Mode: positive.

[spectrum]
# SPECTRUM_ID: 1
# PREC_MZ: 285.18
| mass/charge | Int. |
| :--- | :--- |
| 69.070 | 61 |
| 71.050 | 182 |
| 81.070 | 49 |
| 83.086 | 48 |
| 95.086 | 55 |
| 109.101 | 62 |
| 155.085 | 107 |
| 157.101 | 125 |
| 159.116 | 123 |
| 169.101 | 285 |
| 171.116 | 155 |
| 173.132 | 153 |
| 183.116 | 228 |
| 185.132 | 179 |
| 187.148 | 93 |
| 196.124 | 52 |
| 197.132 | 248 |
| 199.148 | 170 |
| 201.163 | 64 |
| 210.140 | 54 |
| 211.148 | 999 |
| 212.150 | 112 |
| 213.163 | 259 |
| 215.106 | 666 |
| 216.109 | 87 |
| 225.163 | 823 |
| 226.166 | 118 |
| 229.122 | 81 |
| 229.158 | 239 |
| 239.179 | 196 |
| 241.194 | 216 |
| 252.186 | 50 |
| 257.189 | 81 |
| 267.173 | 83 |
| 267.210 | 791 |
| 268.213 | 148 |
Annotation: Low-mass fragments fit 109.101 C8H13+, 95.086 C7H11+. tR 45.9 min.

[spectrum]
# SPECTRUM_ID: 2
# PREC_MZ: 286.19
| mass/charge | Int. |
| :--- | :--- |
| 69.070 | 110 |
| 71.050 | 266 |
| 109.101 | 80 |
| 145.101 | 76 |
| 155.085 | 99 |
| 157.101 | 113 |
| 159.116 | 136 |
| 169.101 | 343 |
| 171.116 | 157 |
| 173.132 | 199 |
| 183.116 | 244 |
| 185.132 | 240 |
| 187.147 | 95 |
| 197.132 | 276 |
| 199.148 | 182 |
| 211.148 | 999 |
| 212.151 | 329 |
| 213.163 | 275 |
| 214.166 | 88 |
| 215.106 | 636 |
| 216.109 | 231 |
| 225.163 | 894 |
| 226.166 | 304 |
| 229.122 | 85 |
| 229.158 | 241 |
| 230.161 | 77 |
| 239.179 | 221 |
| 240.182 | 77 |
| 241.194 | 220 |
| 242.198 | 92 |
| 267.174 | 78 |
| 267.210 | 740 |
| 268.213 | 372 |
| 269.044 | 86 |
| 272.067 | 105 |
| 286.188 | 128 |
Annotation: Low-mass fragments fit 173.132 C13H17+, 171.116 C13H15+, 169.101 C13H13+, 159.116 C12H15+, 157.101 C12H13+, 155.085 C12H11+, 145.101 C11H13+, 109.101 C8H13+. tR 45.9 min.

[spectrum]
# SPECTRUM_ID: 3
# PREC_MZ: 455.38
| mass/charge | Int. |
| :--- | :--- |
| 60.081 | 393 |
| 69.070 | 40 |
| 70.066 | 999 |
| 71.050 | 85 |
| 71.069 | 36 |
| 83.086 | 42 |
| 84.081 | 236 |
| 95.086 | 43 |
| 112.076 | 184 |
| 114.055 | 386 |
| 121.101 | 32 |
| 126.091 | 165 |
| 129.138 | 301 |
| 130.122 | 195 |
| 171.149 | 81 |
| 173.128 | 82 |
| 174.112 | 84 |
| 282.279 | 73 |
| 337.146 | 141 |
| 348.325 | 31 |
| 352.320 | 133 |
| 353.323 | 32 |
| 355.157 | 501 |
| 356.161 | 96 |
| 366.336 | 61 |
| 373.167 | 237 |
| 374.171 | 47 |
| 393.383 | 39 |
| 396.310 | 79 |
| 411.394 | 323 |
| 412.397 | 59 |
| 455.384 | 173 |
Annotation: Low-mass fragments fit 174.112 C8H16NO3+, 173.128 C8H17N2O2+, 171.149 C9H19N2O+, 130.122 C7H16NO+, 129.138 C7H17N2+, 126.091 C7H12NO+, 114.055 C5H8NO2+, 112.076 C6H10NO+. tR 45.9 min.

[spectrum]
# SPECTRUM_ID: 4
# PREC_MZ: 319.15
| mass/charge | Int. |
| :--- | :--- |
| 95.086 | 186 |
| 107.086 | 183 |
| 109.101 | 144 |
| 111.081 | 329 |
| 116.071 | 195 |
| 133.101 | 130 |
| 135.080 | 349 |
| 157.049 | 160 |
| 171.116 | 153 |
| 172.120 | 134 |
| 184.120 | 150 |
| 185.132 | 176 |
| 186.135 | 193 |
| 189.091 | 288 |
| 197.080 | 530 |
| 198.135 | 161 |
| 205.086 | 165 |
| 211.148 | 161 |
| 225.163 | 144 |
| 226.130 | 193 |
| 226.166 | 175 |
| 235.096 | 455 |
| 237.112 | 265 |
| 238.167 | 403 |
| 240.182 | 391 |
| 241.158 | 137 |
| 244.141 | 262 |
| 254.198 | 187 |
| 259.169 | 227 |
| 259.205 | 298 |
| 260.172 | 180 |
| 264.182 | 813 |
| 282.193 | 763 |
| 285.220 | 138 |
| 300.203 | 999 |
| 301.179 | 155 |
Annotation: Low-mass fragments fit 157.049 C7H9O4+, 135.080 C9H11O+, 133.101 C10H13+, 116.071 C5H10NO2+, 111.081 C7H11O+, 109.101 C8H13+, 107.086 C8H11+, 95.086 C7H11+. tR 45.9 min.

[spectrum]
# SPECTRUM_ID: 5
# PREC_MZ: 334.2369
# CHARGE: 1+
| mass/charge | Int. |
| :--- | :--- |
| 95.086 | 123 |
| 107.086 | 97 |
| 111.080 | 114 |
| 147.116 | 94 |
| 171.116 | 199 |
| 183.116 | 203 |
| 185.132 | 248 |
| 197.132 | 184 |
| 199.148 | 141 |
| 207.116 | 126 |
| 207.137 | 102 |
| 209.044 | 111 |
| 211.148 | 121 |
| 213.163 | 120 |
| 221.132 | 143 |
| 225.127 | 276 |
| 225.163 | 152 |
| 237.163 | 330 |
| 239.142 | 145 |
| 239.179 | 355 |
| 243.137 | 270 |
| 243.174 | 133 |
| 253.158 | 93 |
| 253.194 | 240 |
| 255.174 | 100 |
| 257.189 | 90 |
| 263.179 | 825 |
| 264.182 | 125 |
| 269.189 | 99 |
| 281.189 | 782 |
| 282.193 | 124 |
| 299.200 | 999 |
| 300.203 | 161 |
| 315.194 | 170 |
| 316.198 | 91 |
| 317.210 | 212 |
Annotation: Low-mass fragments fit 171.116 C13H15+, 147.116 C11H15+, 111.080 C7H11O+, 107.086 C8H11+, 95.086 C7H11+. tR 45.9 min.

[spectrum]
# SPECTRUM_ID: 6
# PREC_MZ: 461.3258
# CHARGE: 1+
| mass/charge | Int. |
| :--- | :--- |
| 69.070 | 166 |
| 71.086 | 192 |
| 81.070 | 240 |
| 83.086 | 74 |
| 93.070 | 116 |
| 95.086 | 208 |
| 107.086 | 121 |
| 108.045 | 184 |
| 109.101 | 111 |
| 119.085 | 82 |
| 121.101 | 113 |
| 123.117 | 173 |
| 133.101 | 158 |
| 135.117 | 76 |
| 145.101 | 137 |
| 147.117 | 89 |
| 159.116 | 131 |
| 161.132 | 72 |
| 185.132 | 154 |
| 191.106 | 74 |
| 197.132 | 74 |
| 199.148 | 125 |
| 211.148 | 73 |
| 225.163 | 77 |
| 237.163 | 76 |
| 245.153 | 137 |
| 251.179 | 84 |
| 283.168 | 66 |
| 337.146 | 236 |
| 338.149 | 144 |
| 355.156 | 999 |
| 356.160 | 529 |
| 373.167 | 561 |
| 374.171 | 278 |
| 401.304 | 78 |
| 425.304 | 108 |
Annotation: Low-mass fragments fit 161.132 C12H17+, 159.116 C12H15+, 147.117 C11H15+, 145.101 C11H13+, 135.117 C10H15+, 133.101 C10H13+, 123.117 C9H15+, 119.085 C9H11+, 109.101 C8H13+, 108.045 C6H6NO+, 107.086 C8H11+, 95.086 C7H11+, 93.070 C7H9+. tR 45.9 min.

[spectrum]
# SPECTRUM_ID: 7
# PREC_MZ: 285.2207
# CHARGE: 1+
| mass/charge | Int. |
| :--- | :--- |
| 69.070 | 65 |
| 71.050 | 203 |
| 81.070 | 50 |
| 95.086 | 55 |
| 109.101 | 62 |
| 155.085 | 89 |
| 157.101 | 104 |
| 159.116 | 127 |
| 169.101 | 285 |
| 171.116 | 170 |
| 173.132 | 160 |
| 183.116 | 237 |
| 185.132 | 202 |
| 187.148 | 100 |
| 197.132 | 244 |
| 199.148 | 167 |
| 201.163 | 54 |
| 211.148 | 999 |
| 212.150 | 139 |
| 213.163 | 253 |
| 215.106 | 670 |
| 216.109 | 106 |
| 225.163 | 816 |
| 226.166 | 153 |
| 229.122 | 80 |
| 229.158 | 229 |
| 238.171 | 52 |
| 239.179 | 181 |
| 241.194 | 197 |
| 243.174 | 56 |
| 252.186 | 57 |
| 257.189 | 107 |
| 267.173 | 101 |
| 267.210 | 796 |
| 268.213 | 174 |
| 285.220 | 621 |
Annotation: Low-mass fragments fit 173.132 C13H17+, 171.116 C13H15+, 169.101 C13H13+, 159.116 C12H15+, 157.101 C12H13+, 155.085 C12H11+, 109.101 C8H13+, 95.086 C7H11+. tR 45.9 min.

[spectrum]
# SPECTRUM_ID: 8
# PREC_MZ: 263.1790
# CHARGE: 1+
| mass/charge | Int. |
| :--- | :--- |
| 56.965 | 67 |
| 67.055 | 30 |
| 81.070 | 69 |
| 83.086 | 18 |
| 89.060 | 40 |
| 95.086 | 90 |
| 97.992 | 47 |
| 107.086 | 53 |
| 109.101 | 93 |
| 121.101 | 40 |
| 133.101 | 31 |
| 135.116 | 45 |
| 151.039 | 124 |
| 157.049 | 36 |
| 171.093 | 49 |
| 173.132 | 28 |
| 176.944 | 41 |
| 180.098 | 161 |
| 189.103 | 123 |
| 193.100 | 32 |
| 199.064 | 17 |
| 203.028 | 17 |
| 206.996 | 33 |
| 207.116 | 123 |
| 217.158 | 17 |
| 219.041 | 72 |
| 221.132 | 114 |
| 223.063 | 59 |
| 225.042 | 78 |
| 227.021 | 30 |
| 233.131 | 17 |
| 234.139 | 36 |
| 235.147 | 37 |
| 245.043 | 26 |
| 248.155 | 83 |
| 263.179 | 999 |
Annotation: Low-mass fragments fit 133.101 C10H13+, 109.101 C8H13+, 107.086 C8H11+, 95.086 C7H11+, 89.060 C4H9O2+. Commonly read as 89.060 (polyethylene glycol unit), though other structures fit. tR 45.9 min.

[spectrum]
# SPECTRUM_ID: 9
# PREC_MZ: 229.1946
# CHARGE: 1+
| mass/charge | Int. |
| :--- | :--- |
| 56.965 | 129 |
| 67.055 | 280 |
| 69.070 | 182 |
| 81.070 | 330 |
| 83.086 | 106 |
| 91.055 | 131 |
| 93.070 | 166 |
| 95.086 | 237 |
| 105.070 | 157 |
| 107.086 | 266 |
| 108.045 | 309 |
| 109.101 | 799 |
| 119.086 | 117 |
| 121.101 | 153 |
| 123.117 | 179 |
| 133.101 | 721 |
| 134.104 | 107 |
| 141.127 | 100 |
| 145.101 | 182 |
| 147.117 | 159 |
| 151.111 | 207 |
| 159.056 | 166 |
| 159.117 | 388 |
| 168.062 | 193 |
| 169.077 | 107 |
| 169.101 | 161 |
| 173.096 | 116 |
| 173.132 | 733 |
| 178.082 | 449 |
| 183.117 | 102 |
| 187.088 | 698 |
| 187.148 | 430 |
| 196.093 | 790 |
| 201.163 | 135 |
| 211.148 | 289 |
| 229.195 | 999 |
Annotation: Low-mass fragments fit 173.132 C13H17+, 159.117 C12H15+, 147.117 C11H15+, 145.101 C11H13+, 133.101 C10H13+, 123.117 C9H15+, 119.086 C9H11+, 109.101 C8H13+, 107.086 C8H11+, 105.070 C8H9+, 95.086 C7H11+, 93.070 C7H9+. tR 45.9 min.

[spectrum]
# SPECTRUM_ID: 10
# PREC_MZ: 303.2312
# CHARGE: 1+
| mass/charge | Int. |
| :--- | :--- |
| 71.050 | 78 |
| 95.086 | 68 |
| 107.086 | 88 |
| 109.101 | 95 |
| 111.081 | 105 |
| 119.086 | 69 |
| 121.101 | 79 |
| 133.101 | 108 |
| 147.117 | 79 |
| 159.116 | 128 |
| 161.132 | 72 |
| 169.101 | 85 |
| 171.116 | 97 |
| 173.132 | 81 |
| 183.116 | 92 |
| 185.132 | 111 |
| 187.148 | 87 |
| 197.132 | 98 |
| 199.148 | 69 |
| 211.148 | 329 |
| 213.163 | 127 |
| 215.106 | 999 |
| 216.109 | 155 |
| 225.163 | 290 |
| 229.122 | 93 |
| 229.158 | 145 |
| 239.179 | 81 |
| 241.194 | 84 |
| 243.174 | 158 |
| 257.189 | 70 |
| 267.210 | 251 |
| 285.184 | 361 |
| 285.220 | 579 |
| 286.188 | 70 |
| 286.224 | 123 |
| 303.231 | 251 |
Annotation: Low-mass fragments fit 173.132 C13H17+, 171.116 C13H15+, 161.132 C12H17+, 159.116 C12H15+, 147.117 C11H15+, 133.101 C10H13+, 119.086 C9H11+, 111.081 C7H11O+, 109.101 C8H13+, 107.086 C8H11+, 95.086 C7H11+. tR 45.9 min.

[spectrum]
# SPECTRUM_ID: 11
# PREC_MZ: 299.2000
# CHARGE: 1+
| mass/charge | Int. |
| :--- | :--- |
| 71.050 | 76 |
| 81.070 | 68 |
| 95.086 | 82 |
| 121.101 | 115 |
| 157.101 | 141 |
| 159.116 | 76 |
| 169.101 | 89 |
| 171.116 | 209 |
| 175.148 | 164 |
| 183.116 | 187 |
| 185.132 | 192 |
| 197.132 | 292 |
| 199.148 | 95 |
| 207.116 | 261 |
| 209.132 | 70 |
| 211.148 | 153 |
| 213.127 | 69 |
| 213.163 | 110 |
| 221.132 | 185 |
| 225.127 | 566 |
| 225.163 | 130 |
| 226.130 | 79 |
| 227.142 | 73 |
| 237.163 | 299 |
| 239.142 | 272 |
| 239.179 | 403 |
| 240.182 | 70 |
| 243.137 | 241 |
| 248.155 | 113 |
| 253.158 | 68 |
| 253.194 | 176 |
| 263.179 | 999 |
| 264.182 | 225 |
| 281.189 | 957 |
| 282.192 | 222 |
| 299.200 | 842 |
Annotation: Low-mass fragments fit 171.116 C13H15+, 169.101 C13H13+, 159.116 C12H15+, 157.101 C12H13+, 95.086 C7H11+. tR 46.0 min.

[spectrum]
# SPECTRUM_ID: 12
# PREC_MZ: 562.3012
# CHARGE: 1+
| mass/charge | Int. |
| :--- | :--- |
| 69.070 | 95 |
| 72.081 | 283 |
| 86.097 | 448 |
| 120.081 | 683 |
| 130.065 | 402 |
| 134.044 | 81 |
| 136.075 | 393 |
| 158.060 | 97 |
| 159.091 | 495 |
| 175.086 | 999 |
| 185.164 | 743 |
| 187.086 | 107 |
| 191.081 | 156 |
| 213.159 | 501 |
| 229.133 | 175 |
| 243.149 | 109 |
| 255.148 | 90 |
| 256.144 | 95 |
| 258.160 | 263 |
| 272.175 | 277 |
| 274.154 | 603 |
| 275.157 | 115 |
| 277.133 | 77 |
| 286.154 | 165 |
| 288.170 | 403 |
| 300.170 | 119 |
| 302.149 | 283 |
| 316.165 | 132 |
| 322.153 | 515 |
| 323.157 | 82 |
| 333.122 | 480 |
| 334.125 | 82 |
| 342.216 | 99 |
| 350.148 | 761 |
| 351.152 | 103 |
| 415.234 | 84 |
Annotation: Low-mass fragments fit 159.091 C10H11N2+, 136.075 C8H10NO+, 130.065 C9H8N+, 120.081 C8H10N+. Commonly read as 159.091 (tryptophan immonium), 136.075 (tyrosine immonium), 130.065 (indole methylene), though other structures fit. tR 46.0 min.

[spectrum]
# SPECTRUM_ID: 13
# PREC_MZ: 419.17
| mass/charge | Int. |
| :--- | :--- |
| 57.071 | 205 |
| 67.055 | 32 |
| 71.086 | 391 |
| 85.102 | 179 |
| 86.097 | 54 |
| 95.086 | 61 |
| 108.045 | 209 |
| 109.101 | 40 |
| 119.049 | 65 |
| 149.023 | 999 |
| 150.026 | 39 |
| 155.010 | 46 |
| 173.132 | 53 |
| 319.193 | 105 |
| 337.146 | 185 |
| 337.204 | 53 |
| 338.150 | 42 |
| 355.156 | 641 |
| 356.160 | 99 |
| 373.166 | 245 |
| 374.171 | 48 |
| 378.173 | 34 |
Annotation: Low-mass fragments fit 173.132 C13H17+, 108.045 C6H6NO+, 95.086 C7H11+. tR 46.0 min.

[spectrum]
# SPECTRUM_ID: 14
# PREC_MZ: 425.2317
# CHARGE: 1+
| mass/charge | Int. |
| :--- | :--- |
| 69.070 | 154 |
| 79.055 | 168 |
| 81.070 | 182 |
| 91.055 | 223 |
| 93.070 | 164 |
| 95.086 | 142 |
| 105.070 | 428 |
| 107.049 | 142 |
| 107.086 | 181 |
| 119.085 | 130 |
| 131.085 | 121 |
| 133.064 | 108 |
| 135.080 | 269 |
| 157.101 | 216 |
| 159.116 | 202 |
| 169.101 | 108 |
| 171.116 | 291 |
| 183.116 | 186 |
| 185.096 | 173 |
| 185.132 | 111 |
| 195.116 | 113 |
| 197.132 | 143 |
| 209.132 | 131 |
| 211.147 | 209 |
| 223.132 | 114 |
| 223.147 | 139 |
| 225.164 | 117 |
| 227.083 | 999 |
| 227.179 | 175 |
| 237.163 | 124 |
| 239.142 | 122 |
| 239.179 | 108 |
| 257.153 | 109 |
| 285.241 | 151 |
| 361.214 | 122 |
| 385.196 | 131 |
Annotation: Low-mass fragments fit 171.116 C13H15+, 169.101 C13H13+, 159.116 C12H15+, 157.101 C12H13+, 135.080 C9H11O+, 131.085 C10H11+, 119.085 C9H11+, 107.086 C8H11+, 107.049 C7H7O+, 105.070 C8H9+, 95.086 C7H11+, 93.070 C7H9+, 91.055 C7H7+. Commonly read as 91.055 (benzyl or tropylium), though other structures fit. tR 46.0 min.

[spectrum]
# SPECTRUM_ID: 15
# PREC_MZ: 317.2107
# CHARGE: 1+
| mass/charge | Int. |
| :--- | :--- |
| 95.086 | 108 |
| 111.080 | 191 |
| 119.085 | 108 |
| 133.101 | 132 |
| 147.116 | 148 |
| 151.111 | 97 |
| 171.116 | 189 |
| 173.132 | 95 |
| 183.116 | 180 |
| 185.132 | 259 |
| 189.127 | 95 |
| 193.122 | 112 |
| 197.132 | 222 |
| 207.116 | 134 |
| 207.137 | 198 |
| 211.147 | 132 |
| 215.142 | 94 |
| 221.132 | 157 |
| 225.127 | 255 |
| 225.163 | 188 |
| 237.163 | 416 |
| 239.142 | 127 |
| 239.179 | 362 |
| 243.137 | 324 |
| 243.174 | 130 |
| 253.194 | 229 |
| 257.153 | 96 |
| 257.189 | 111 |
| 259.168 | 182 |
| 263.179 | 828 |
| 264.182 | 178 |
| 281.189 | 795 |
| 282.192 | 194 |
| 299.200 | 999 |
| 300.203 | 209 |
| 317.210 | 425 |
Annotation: Low-mass fragments fit 173.132 C13H17+, 171.116 C13H15+, 151.111 C10H15O+, 147.116 C11H15+, 133.101 C10H13+, 119.085 C9H11+, 111.080 C7H11O+, 95.086 C7H11+. tR 46.0 min.

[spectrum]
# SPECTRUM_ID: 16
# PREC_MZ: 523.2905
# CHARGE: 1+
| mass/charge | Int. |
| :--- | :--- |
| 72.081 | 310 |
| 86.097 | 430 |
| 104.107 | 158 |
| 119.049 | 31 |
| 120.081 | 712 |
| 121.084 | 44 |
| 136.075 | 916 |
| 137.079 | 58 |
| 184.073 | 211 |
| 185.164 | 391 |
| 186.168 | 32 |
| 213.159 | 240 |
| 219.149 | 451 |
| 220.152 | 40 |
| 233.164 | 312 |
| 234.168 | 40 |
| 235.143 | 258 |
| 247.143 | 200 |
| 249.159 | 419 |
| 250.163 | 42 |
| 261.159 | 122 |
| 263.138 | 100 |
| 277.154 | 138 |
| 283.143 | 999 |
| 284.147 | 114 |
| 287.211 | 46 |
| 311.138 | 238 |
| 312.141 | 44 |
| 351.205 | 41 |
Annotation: Low-mass fragments fit 136.075 C8H10NO+, 120.081 C8H10N+, 104.107 C5H14NO+. Commonly read as 136.075 (tyrosine immonium), 120.081 (phenylalanine immonium), 104.107 (choline), though other structures fit. tR 46.0 min.

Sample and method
Sample origin: Aspergillus wentii
Mass spectrometer: Q Exactive
Study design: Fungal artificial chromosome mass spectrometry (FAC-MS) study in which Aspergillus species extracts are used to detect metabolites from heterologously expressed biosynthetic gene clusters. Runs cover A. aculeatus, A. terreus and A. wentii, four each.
Title: FAC-MS A terreus
MassIVE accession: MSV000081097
